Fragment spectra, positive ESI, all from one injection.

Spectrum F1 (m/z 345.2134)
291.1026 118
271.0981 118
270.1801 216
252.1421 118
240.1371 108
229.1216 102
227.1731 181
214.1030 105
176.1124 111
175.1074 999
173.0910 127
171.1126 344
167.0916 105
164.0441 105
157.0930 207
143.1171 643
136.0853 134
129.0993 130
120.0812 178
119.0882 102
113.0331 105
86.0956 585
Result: Best ion formula, uncertain: C15H29N4O5+. A better scan would help confirm this. RT 78 s.
Peaks:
  270.1801: C13H24N3O3+
  240.1371: C14H16N4+•
  229.1216: C13H15N3O+•
  227.1731: C12H23N2O2+
  175.1074: C7H15N2O3+
  173.0910: C7H13N2O3+
  171.1126: C8H15N2O2+
  164.0441: C7H6N3O2+
  143.1171: C7H15N2O+
  136.0853: C7H10N3+
  120.0812: C8H10N+
  113.0331: C4H5N2O2+
  86.0956: C5H12N+

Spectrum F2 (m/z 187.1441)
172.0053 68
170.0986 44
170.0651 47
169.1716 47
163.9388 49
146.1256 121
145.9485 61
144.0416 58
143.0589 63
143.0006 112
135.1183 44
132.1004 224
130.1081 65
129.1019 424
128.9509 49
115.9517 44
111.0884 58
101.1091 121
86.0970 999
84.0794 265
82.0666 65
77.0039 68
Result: C9H19N2O2+; most likely C9H18N2O2 as [M+H]+. No structure assigned. A better scan would help confirm this. RT 79 s.
Peaks:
  132.1004: C6H14NO2+
  129.1019: C6H13N2O+
  86.0970: C5H12N+
  84.0794: C5H10N+

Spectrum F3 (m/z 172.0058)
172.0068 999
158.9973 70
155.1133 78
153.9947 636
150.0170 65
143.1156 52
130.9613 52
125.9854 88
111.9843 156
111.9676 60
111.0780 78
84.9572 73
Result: C6H6NO3S+; most likely C6H5NO3S as [M+H]+. No structure assigned. A better scan would help confirm this. RT 79 s.
Structure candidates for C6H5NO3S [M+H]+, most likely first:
  0.40 2-acetyl-1,3-thiazole-4-carboxylic acid, CC(=O)c1nc(C(=O)O)cs1
  0.60 not listed
Peaks:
  172.0068: C6H6NO3S+ (precursor)
  158.9973: C5H5NO3S+•
  153.9947: C6H4NO2S+
  111.9843: C4H2NOS+

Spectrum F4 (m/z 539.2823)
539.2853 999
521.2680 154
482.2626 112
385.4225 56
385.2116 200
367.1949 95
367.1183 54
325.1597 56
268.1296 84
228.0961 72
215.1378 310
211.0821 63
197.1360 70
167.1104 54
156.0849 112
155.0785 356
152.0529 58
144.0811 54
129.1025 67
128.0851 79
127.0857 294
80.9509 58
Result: C24H39N6O8+; most likely C24H38N6O8 as [M+H]+. No structure assigned. Likely class: Polypeptides. A better scan would help confirm this. RT 81 s.
Structure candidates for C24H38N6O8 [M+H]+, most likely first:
  0.19 CC(C)C(NC(=O)C1CCCN1C(=O)CNC(=O)C1CC(O)CN1C(=O)C1CCCN1C(=O)CN)C(=O)O (in silico)
  0.81 not listed
Peaks:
  539.2853: C24H39N6O8+ (precursor)
  521.2680: C24H37N6O7+
  482.2626: C22H36N5O7+
  385.2116: C22H29N2O4+
  268.1296: C12H18N3O4+
  215.1378: C10H19N2O3+
  155.0785: C5H9N5O+•
  144.0811: C10H10N+
  129.1025: C6H13N2O+
  127.0857: C6H11N2O+

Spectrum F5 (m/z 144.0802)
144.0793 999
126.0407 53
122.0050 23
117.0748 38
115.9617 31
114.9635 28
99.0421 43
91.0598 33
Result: Best ion formula, uncertain: C10H10N+. A better scan would help confirm this. RT 83 s.

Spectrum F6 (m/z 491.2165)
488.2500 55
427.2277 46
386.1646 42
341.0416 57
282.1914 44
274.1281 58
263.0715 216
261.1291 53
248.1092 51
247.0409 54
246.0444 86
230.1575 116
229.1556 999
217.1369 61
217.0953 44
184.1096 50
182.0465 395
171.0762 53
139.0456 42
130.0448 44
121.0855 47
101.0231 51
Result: C20H35N4O8S+; most likely C20H34N4O8S as [M+H]+. No structure assigned. A better scan would help confirm this. RT 83 s.
Peaks:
  386.1646: C18H28NO6S+
  282.1914: C12H28NO6+
  274.1281: C12H20NO6+
  261.1291: C16H21OS+
  248.1092: C14H18NOS+
  247.0409: C13H11O3S+
  229.1556: C11H21N2O3+
  217.1369: C10H21N2OS+
  217.0953: C12H13N2O2+
  171.0762: C7H11N2O3+
  121.0855: C5H13O3+
  101.0231: C4H5O3+

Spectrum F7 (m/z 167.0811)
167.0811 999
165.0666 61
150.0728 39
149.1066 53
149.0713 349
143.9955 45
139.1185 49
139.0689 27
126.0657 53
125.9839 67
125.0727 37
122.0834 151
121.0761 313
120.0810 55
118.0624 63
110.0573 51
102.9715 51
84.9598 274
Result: C8H11N2O2+; most likely C8H10N2O2 as [M+H]+. No structure assigned. RT 85 s.

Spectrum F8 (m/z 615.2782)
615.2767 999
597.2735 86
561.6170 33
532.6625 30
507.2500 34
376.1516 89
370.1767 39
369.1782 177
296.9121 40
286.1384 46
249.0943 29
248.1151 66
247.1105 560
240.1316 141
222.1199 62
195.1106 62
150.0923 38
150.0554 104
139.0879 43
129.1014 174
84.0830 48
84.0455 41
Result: C26H43N6O9S+; most likely C26H42N6O9S as [M+H]+. No structure assigned. Likely class: Polypeptides. A better scan would help confirm this. RT 87 s.
Peaks:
  615.2767: C26H43N6O9S+ (precursor)
  222.1199: C6H16N5O4+
  150.0554: C8H8NO2+
  129.1014: C6H13N2O+

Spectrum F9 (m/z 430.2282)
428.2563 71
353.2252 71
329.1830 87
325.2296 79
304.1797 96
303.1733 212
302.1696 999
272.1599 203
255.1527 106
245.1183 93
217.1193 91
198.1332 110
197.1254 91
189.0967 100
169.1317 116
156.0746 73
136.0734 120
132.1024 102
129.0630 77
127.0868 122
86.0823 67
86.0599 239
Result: C18H32N5O7+; most likely C18H31N5O7 as [M+H]+. No structure assigned. Likely class: Carboxylic acids and derivatives. A better scan would help confirm this. RT 87 s.
Peaks:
  302.1696: C13H24N3O5+
  272.1599: C12H22N3O4+
  245.1183: C15H17O3+
  217.1193: C9H17N2O4+
  198.1332: C8H16N5O+
  197.1254: C5H17N4O4+
  189.0967: C6H13N4O3+
  132.1024: C6H14NO2+
  127.0868: C6H11N2O+
  86.0599: C4H8NO+

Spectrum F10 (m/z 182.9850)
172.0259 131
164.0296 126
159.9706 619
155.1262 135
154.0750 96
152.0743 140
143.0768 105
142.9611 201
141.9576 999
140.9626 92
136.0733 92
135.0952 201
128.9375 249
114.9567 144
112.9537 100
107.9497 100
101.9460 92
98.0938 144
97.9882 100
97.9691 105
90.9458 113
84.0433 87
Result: Likely inorganic or metal-containing ion. A better scan would help confirm this. RT 87 s.

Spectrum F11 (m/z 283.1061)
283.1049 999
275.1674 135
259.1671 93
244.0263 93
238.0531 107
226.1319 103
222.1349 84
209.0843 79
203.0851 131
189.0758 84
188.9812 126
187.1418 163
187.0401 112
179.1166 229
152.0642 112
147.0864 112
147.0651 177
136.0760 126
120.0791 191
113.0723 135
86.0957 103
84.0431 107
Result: Composition C14H16N2NaO3+; not identified further. This ion alone may not settle the call. RT 90 s.

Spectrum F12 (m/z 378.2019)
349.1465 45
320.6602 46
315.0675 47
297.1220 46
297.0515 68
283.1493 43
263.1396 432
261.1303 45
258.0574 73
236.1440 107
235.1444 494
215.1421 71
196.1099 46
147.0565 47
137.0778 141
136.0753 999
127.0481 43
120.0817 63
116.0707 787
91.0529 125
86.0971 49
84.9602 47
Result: [M+H]+ of C19H27N3O5; probably Tyr-Val-Pro, CC(C)C(NC(=O)C(N)Cc1ccc(O)cc1)C(=O)N1CCCC1C(=O)O or a near isomer. Likely class: Carboxylic acids and derivatives. RT 92 s.
Structure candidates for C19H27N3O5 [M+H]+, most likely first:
  0.74 Tyr-Val-Pro, CC(C)C(NC(=O)C(N)Cc1ccc(O)cc1)C(=O)N1CCCC1C(=O)O
  0.26 not listed
Peaks:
  297.1220: C17H17N2O3+
  263.1396: C14H19N2O3+
  236.1440: C17H18N+
  235.1444: C13H19N2O2+
  215.1421: C15H19O+
  136.0753: C8H10NO+
  116.0707: C5H10NO2+
  91.0529: C7H7+
  86.0971: C5H12N+

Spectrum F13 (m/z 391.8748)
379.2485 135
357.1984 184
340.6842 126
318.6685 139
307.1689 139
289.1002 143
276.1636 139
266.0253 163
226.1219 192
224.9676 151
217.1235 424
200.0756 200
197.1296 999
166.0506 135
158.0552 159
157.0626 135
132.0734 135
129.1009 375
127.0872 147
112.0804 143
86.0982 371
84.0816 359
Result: By mass alone: 127.0872 C6H11N2O+, 84.0816 C5H10N+. RT 94 s.

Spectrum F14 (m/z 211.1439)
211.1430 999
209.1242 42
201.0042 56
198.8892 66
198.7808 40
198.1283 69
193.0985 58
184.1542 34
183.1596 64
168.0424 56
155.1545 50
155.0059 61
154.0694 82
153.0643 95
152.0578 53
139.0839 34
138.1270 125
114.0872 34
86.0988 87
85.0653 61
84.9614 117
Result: [M+H]+ of C11H18N2O2; a weak lead is Cyclo(proline-leucine), CC(C)CC1NC(=O)C2CCCN2C1=O or something close to it. RT 94 s.

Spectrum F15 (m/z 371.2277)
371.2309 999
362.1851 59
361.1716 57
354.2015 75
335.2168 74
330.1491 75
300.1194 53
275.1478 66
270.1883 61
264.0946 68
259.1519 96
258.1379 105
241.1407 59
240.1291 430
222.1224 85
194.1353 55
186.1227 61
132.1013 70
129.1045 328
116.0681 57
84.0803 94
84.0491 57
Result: Best ion formula, uncertain: C17H31N4O5+. A better scan would help confirm this. RT 97 s.

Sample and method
Source given for the study: Homo sapiens
Mass spectrometer: maXis
Preparation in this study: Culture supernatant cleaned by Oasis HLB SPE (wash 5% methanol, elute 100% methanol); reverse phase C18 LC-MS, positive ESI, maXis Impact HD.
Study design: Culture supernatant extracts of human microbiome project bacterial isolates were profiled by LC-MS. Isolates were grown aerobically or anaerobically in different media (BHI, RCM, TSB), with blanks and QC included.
Material: culture supernatant
Strain: Lachnospiraceae sp. F0167
Method: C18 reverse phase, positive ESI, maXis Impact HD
Extract: SPE, 100% methanol elution
Medium: reinforced clostridial medium
Setting: anaerobic
Title: HMP cultures full set
Accession: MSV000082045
